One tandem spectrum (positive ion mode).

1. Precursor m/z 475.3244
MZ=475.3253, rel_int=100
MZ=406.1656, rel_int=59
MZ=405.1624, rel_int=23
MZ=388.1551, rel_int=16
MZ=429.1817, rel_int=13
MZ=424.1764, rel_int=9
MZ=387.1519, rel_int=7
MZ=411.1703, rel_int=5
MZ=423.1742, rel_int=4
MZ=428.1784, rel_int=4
The ion is C23H48NaO8+. This ion alone may not settle the call. Some main peaks are unassigned, so the spectrum may be mixed. It comes off at 10.0 min.

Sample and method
Source given for the study: environmental samples
MS platform: Q Exactive
Study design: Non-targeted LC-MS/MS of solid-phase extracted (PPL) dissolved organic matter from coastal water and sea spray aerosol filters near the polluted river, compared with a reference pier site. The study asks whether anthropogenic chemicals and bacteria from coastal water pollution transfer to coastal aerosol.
This injection: material: aerosol filter extract
Title: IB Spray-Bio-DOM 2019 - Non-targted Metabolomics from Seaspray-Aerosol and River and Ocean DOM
